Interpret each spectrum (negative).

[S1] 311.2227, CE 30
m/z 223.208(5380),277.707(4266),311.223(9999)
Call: The ion is C18H31O4-. A better scan would help confirm this. The spectrum may be mixed. tR 5.2 min.

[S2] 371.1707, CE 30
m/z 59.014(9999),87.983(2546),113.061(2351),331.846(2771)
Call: Fragment formulas: 113.061 C6H9O2-, 59.014 C2H3O2-. Best ion formula, uncertain: C18H27O8-. (p = 0.89) The spectrum may be mixed. tR 5.2 min.

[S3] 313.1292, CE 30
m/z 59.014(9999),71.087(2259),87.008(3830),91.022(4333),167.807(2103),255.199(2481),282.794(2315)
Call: Best ion formula, uncertain: C15H21O7-. A better scan would help confirm this. (p = 0.82) The spectrum may be mixed. tR 5.2 min.

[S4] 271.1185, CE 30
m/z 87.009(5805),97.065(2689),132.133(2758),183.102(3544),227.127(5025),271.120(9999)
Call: Fragment formulas: 183.102 C10H15O3-, 97.065 C6H9O-, 87.009 C3H3O3-. Best ion formula, uncertain: C13H19O6-. (p = 0.81). tR 5.2 min.

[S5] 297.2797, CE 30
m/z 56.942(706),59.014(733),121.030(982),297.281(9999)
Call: Best ion formula, uncertain: C19H37O2-. The spectrum may be mixed. tR 5.2 min.

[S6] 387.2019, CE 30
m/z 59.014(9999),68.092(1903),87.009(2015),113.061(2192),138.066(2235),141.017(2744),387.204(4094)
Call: Best ion formula, uncertain: C19H31O8-. A better scan would help confirm this. (p = 0.88) The spectrum may be mixed. tR 5.2 min.

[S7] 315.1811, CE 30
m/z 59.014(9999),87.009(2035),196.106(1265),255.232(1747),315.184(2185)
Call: Fragments: 87.009 C3H3O3-, 59.014 C2H3O2-. Best ion formula, uncertain: C16H27O6-. (p = 0.66) The spectrum may be mixed. tR 5.2 min.

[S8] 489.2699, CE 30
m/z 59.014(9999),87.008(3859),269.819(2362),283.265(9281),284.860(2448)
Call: Best ion formula, uncertain: C24H41O10-. Another ion of the same compound would help confirm this. The spectrum may be mixed. tR 5.2 min.

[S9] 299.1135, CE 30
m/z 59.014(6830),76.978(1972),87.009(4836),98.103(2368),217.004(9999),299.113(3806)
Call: Best ion formula, uncertain: C14H19O7-. A better scan would help confirm this. The spectrum may be mixed. tR 5.2 min.

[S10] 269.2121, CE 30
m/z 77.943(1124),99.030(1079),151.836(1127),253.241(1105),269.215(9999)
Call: Best ion formula, uncertain: C16H29O3-. A better scan would help confirm this. The spectrum may be mixed. tR 5.2 min.

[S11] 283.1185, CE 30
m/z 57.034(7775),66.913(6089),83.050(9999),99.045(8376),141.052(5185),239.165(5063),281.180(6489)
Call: The ion is C14H19O6-. A better scan would help confirm this. (p = 0.94) The spectrum may be mixed. tR 5.2 min.

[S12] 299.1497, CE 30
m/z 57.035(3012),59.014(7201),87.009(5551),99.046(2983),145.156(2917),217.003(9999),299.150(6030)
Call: The ion is C15H23O6-. Another ion of the same compound would help confirm this. (p = 0.96) The spectrum may be mixed. tR 5.2 min.

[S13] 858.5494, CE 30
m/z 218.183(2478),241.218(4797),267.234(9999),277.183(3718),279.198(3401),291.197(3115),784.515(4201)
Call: Best ion formula, uncertain: C45H81NO12P-. tR 5.2 min.

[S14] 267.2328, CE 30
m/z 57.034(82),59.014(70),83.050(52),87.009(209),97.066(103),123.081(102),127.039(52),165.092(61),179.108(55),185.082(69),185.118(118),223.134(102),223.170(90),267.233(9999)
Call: Assigned ions: 223.170 C14H23O2-, 123.081 C8H11O-, 97.066 C6H9O-. Likely formula C17H32O2 ([M-H]-, ion C17H31O2-). tR 5.2 min.

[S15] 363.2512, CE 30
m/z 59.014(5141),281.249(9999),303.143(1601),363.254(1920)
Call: Best ion formula, uncertain: C20H36NaO4-. Another ion of the same compound would help confirm this. (p = 0.77) The spectrum may be mixed. tR 5.2 min.

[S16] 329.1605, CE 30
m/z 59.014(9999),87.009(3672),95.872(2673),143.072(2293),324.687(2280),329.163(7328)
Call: Formula candidates: C16H25O7- (score 0.79, explains 52%). Assuming C16H25O7-: fragment formulas: 87.009 C3H3O3-, 59.014 C2H3O2-. tR 5.2 min.

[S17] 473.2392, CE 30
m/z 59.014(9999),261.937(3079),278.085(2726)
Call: Best ion formula, uncertain: C23H37O10-. Another ion of the same compound would help confirm this. (p = 0.71) The spectrum may be mixed. tR 5.2 min.

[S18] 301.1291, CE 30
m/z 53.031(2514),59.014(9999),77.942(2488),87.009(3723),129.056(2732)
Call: Peaks explained: 129.056 C6H9O3-, 87.009 C3H3O3-, 59.014 C2H3O2-. Best ion formula, uncertain: C14H21O7-. (p = 0.85) The spectrum may be mixed. tR 5.2 min.

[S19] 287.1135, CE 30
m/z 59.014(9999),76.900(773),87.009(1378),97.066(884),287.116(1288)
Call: Assigned ions: 97.066 C6H9O-, 87.009 C3H3O3-, 59.014 C2H3O2-. Best ion formula, uncertain: C13H19O7-. (p = 0.56). tR 5.2 min.

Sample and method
MS platform: Thermo Orbitrap ID-X Tribrid
Method: negative mode lipidomics, C18
Run type: pooled QC
This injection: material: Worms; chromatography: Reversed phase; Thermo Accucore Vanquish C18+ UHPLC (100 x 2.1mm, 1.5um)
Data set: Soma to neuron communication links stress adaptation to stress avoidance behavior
